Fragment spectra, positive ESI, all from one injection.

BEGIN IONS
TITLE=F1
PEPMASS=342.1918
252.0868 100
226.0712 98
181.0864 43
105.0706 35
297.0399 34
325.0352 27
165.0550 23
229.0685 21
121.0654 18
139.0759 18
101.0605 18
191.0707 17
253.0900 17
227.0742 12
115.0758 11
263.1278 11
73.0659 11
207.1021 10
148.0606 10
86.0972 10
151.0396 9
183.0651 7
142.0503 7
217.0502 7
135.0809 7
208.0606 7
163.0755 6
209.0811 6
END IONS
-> Low-mass fragments fit 142.0503 C6H8NO3+, 121.0654 C8H9O+, 105.0706 C8H9+, 101.0605 C5H9O2+, 86.0972 C5H12N+, 73.0659 C4H9O+. Ranked ion formulas (unconfirmed): C17H28NO6+, score 0.26. RT 5.3 min.

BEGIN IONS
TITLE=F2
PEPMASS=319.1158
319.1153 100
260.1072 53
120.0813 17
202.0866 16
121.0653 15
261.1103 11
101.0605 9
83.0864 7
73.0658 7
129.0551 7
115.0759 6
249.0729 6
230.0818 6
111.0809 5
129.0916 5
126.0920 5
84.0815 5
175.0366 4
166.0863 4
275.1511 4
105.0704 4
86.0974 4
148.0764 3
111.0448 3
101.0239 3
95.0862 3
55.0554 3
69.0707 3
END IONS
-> Low-mass fragments fit 129.0916 C7H13O2+, 126.0920 C7H12NO+, 120.0813 C8H10N+, 115.0759 C6H11O2+, 111.0448 C6H7O2+, 105.0704 C8H9+, 101.0605 C5H9O2+, 101.0239 C4H5O3+, 95.0862 C7H11+, 86.0974 C5H12N+, 84.0815 C5H10N+, 83.0864 C6H11+, 73.0658 C4H9O+, 55.0554 C4H7+. RT 5.3 min.

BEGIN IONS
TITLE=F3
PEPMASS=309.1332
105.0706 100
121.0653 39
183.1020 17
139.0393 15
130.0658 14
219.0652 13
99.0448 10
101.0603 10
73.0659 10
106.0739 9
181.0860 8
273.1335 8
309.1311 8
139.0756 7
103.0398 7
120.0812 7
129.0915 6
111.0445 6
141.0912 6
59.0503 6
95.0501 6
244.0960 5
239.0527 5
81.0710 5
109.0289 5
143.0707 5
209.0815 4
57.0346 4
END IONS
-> Ion C16H21O6+, likely [M+H]+ of C16H20O6; structure open. (p = 0.76). RT 5.3 min.
Peaks:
  57.0346 C3H5O+
  59.0503 C3H7O+
  73.0659 C4H9O+
  81.0710 C6H9+
  95.0501 C6H7O+
  99.0448 C5H7O2+
  101.0603 C5H9O2+
  103.0398 C4H7O3+
  105.0706 C8H9+
  109.0289 C6H5O2+
  111.0445 C6H7O2+
  121.0653 C8H9O+
  129.0915 C7H13O2+
  139.0393 C7H7O3+
  139.0756 C8H11O2+
  141.0912 C8H13O2+
  143.0707 C7H11O3+
  181.0860 C10H13O3+
  183.1020 C10H15O3+
  209.0815 C11H13O4+
  219.0652 C12H11O4+
  309.1311 C16H21O6+ (precursor)

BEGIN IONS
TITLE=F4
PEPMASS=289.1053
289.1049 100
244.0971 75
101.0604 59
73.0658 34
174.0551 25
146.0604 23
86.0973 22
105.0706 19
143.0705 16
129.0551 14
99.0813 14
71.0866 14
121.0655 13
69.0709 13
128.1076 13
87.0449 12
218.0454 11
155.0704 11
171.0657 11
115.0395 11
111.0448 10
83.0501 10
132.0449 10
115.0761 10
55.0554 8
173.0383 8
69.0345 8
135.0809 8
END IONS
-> Low-mass fragments fit 128.1076 C7H14NO+, 121.0655 C8H9O+, 115.0761 C6H11O2+, 115.0395 C5H7O3+, 111.0448 C6H7O2+, 105.0706 C8H9+, 101.0604 C5H9O2+, 99.0813 C6H11O+, 87.0449 C4H7O2+, 86.0973 C5H12N+, 83.0501 C5H7O+, 73.0658 C4H9O+, 71.0866 C5H11+, 69.0709 C5H9+, 69.0345 C4H5O+, 55.0554 C4H7+. RT 5.3 min.

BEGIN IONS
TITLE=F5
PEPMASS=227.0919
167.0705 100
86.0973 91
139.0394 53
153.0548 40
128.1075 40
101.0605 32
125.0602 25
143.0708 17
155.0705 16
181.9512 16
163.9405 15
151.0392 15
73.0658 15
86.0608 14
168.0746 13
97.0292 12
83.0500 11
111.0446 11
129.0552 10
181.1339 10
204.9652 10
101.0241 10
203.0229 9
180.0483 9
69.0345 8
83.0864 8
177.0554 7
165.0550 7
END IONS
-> Mass differences fit C2H4O2 to 167.0705. Low-mass fragments fit 111.0446 C6H7O2+, 101.0605 C5H9O2+, 101.0241 C4H5O3+, 97.0292 C5H5O2+, 86.0608 C4H8NO+, 83.0864 C6H11+, 83.0500 C5H7O+, 73.0658 C4H9O+, 69.0345 C4H5O+. RT 5.3 min.

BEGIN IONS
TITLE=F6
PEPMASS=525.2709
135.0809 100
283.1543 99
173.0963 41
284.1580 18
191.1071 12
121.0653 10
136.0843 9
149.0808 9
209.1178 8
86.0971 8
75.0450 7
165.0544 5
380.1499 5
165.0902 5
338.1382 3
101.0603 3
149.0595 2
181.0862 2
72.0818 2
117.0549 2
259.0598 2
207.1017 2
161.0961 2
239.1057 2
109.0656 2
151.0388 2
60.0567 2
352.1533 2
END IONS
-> Ion C27H41O10+, likely [M+H]+ of C27H40O10; structure open. Likely class: Benzene and substituted derivatives. (p = 0.90). RT 5.3 min.
Peaks:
  75.0450 C3H7O2+
  121.0653 C8H9O+
  135.0809 C9H11O+
  149.0808 C6H13O4+
  165.0544 C9H9O3+
  173.0963 C12H13O+
  191.1071 C12H15O2+
  209.1178 C12H17O3+
  283.1543 C15H23O5+
Chance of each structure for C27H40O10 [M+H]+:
  CC(C)(c1ccc(OCC(O)COCC(O)CO)cc1)c1ccc(OCC(O)COCC(O)CO)cc1 (in silico), p=0.22
  none of these, p=0.78

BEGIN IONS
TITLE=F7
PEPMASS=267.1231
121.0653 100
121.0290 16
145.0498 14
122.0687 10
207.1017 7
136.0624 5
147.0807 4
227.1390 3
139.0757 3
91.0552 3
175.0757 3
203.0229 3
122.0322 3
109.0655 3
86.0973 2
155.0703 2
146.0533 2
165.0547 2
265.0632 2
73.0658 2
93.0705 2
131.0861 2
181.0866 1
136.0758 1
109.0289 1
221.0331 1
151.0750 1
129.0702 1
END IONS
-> Mass differences fit C6H10O4 to 121.0653. Ranked ion formulas (unconfirmed): C14H19O5+, score 0.64. If right, neutral C14H18O5, [M+H]+. Assuming C14H19O5+: assigned ions: 207.1017 C12H15O3+, 145.0498 C6H9O4+, 121.0653 C8H9O+, 121.0290 C7H5O2+. RT 5.3 min.

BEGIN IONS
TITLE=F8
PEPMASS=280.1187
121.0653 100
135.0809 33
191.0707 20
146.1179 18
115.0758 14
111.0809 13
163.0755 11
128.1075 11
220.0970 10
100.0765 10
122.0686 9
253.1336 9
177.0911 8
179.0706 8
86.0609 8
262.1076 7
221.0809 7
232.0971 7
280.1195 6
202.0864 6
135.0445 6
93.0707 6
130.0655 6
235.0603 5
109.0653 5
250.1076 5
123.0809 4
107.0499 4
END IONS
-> Ranked ion formulas (unconfirmed): C14H18NO5+, score 0.90. If right, neutral C14H17NO5, [M+H]+. Assuming C14H18NO5+: fragments: 262.1076 C14H16NO4+, 250.1076 C13H16NO4+, 235.0603 C12H11O5+, 232.0971 C13H14NO3+, 221.0809 C12H13O4+, 220.0970 C12H14NO3+, 202.0864 C12H12NO2+, 191.0707 C11H11O3+, 179.0706 C10H11O3+, 177.0911 C11H13O2+, 163.0755 C10H11O2+, 135.0809 C9H11O+, 135.0445 C8H7O2+, 130.0655 C9H8N+, 128.1075 C7H14NO+, 123.0809 C8H11O+, 121.0653 C8H9O+, 115.0758 C6H11O2+, 111.0809 C7H11O+, 109.0653 C7H9O+, 107.0499 C7H7O+, 100.0765 C5H10NO+, 93.0707 C7H9+, 86.0609 C4H8NO+. RT 5.3 min.

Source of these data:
Sample origin: Fusarium fujikuroi
Instrument: Q Exactive
Run details: medium: low-nitrogen ICI medium (6 mM NH4NO3); treatment: unconditioned medium control; material: culture extract
Dataset: Fusarium
Accession: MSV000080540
